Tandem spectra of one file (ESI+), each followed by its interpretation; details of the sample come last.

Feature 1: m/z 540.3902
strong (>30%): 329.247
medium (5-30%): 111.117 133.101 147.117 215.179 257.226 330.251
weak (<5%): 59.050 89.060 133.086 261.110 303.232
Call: Likely formula C30H50O7 ([M+NH4]+, ion C30H54NO7+). Much of the strong signal is not assigned to this ion. tR 53.5 min.

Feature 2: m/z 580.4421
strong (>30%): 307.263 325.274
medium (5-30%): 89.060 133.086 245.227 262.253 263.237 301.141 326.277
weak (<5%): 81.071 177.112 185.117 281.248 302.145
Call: Likely formula C30H58O9 ([M+NH4]+, ion C30H62NO9+). Much of the strong signal is not assigned to this ion. tR 53.5 min.

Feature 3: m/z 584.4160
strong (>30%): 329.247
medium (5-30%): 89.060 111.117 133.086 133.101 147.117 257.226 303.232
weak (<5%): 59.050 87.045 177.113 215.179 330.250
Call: Ion formula probably C32H58NO8+. Much of the strong signal is not assigned to this ion. tR 53.5 min.

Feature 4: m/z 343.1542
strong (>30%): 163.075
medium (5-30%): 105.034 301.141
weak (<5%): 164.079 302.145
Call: [M+H]+ of C20H22O5; best candidate, uncertain: Di(propylene glycol) dibenzoate, CC(COCC(C)OC(=O)c1ccccc1)OC(=O)c1ccccc1. tR 53.6 min.
Structure candidates for C20H22O5 [M+H]+, most likely first: Di(propylene glycol) dibenzoate, CC(COCC(C)OC(=O)c1ccccc1)OC(=O)c1ccccc1: 0.54; 2-(2-benzoyloxypropoxy)propyl benzoate, CC(COC(=O)c1ccccc1)OCC(C)OC(=O)c1ccccc1: 0.09; 3-(3-benzoyloxypropoxy)propyl benzoate, O=C(OCCCOCCCOC(=O)c1ccccc1)c1ccccc1: 0.08; 2-(1-benzoyloxypropan-2-yloxy)propyl benzoate, CC(COC(=O)c1ccccc1)OC(C)COC(=O)c1ccccc1: 0.08; not listed: 0.21
Fragment ions: 105.034 C7H5O+; 163.075 C10H11O2+

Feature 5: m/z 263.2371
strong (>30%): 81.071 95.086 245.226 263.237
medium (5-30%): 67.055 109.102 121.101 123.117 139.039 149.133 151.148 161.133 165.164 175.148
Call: Composition C18H31O+; not identified further. tR 53.6 min.
Fragment ions: 67.055 C5H7+; 81.071 C6H9+; 95.086 C7H11+; 109.102 C8H13+; 121.101 C9H13+; 123.117 C9H15+; 149.133 C11H17+; 151.148 C11H19+; 161.133 C12H17+; 165.164 C12H21+ loss of C6H10O; 175.148 C13H19+ loss of C5H12O; 245.226 C18H29+ loss of H2O; 263.237 C18H31O+ precursor

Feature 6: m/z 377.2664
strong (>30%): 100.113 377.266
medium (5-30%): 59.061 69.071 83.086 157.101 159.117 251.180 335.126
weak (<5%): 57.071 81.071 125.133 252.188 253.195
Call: Ion formula probably C21H38NaO4+. Another ion of the same compound would help confirm this. tR 53.7 min.
Fragment ions: 57.071 C4H9+; 69.071 C5H9+; 81.071 C6H9+; 83.086 C6H11+; 125.133 C9H17+; 157.101 C12H13+; 159.117 C12H15+; 253.195 C19H25+; 377.266 C21H38NaO4+ precursor

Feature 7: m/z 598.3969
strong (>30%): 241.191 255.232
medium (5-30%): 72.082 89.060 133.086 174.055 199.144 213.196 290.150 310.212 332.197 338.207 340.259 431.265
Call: Small ions: 89.060 C4H9O2+, 72.082 C4H10N+. tR 53.7 min.

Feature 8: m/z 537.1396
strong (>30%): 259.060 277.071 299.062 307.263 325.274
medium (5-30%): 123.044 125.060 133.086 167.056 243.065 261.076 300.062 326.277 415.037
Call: Likely formula C28H24O11 ([M+H]+, ion C28H25O11+). Likely class: Benzene and substituted derivatives. tR 53.8 min.
Fragment ions: 123.044 C7H7O2+; 125.060 C7H9O2+; 133.086 C6H13O3+; 167.056 C5H11O6+; 243.065 C14H11O4+; 259.060 C14H11O5+; 261.076 C14H13O5+; 277.071 C14H13O6+; 299.062 C9H15O11+

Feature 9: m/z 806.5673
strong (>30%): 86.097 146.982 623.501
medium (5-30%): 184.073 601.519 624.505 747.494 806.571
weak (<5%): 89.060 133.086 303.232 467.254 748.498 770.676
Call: Ion formula probably C44H82NNaO8P+. tR 53.9 min.
Fragment ions: 86.097 C5H12N+; 146.982 C2H5NaO4P+; 747.494 C41H73NaO8P+ loss of C3H9N; 806.571 C44H82NNaO8P+ precursor

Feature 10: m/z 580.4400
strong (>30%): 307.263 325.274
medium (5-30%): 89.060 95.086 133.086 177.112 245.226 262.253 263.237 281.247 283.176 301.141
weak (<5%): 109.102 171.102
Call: Composition C30H62NO9+; not identified further. tR 53.9 min.
Fragment ions: 89.060 C4H9O2+; 95.086 C7H11+; 109.102 C8H13+; 133.086 C6H13O3+; 171.102 C9H15O3+; 177.112 C8H17O4+; 245.226 C18H29+; 262.253 C18H32N+; 263.237 C18H31O+; 281.247 C18H33O2+; 283.176 C12H27O7+; 307.263 C20H35O2+

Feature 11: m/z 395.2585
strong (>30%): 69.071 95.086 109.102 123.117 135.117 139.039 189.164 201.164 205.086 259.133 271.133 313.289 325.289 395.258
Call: Ion formula probably C26H35O3+. tR 54.0 min.
Fragment ions: 69.071 C5H9+; 95.086 C7H11+; 109.102 C8H13+; 123.117 C9H15+; 135.117 C10H15+; 139.039 C7H7O3+; 189.164 C14H21+; 201.164 C15H21+; 205.086 C12H13O3+; 259.133 C16H19O3+; 271.133 C17H19O3+; 395.258 C26H35O3+ precursor

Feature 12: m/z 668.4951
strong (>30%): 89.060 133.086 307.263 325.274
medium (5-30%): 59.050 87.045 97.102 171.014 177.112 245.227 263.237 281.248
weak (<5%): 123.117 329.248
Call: Likely formula C34H66O11 ([M+NH4]+, ion C34H70NO11+). tR 54.1 min.
Fragment ions: 59.050 C3H7O+; 87.045 C4H7O2+; 89.060 C4H9O2+; 97.102 C7H13+; 123.117 C9H15+; 133.086 C6H13O3+; 171.014 C3H7O8+; 177.112 C8H17O4+; 245.227 C18H29+; 263.237 C18H31O+; 281.248 C18H33O2+; 307.263 C20H35O2+; 325.274 C20H37O3+; 329.248 C22H33O2+

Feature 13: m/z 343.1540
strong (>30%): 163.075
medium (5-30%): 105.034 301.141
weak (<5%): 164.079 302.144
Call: [M+H]+ of C20H22O5; best candidate, uncertain: Di(propylene glycol) dibenzoate, CC(COCC(C)OC(=O)c1ccccc1)OC(=O)c1ccccc1. Likely class: Benzene and substituted derivatives. tR 54.2 min.
Structure candidates for C20H22O5 [M+H]+, most likely first: Di(propylene glycol) dibenzoate, CC(COCC(C)OC(=O)c1ccccc1)OC(=O)c1ccccc1: 0.54; 2-(2-benzoyloxypropoxy)propyl benzoate, CC(COC(=O)c1ccccc1)OCC(C)OC(=O)c1ccccc1: 0.09; 3-(3-benzoyloxypropoxy)propyl benzoate, O=C(OCCCOCCCOC(=O)c1ccccc1)c1ccccc1: 0.08; 2-(1-benzoyloxypropan-2-yloxy)propyl benzoate, CC(COC(=O)c1ccccc1)OC(C)COC(=O)c1ccccc1: 0.08; not listed: 0.21
Fragment ions: 105.034 C7H5O+; 163.075 C10H11O2+

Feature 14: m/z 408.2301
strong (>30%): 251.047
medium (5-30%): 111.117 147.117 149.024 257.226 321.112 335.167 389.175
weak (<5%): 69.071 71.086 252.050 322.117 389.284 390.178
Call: Small ions: 147.117 C11H15+, 111.117 C8H15+. Tentative formulas, best first: C22H35NO4P+ (score 0.14, explains 78%). tR 54.3 min.

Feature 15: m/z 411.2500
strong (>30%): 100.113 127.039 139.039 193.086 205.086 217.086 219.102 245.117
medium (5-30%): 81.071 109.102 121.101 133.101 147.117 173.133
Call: Likely metal adduct ion. tR 54.4 min.

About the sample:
Source: Aspergillus nidulans
Instrument: Q Exactive
Study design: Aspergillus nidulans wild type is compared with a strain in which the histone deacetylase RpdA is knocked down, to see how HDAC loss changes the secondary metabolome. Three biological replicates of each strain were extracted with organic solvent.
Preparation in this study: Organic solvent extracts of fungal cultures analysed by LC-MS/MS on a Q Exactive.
Extract: organic solvent extract
Strain: FGSC A4
Genotype: rpdA knockdown
Study: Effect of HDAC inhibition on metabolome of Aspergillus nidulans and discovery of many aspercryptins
Tags: HDAC inhibition, natural products, Secondary Metabolites, aspercryptin, fellutamide
Accession: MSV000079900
